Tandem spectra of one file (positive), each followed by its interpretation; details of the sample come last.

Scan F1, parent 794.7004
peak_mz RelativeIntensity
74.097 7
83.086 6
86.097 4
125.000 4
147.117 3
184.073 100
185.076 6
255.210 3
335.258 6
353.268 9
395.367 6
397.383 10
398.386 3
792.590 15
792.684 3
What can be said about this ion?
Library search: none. No formula scored well. By mass alone: 83.086 C6H11+, 74.097 C4H12N+. tR 21.6 min.

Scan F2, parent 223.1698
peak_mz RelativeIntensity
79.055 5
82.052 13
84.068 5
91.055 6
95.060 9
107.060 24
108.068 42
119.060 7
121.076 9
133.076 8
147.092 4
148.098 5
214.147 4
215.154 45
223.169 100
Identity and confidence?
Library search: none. No formula scored well. By mass alone: 91.055 C7H7+, 79.055 C6H7+. tR 21.7 min.

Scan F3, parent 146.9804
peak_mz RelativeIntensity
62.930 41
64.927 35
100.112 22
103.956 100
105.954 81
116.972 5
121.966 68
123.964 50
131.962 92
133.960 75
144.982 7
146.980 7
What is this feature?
Reads as inorganic or metal-containing ion. Confidence 0.80. tR 21.8 min.

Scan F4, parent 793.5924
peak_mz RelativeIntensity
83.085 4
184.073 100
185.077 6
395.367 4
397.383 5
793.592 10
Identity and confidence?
A weak lead: PC O-38:6, C46H82NO7P, [M+H]+. What was isolated is the M+1 isotope of that ion. Confidence 0.61. tR 25.0 min.

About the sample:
Organism: Spongionella (sponge)
Study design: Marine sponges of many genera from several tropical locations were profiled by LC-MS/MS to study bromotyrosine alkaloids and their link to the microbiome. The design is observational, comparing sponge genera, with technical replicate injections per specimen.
Sample metadata: setting: Solomon Islands; extract: dichloromethane-methanol (1:1); material: frozen sponge tissue; method: C18 reversed phase, positive ESI, Bruker ImpactII Qq-TOF
Study: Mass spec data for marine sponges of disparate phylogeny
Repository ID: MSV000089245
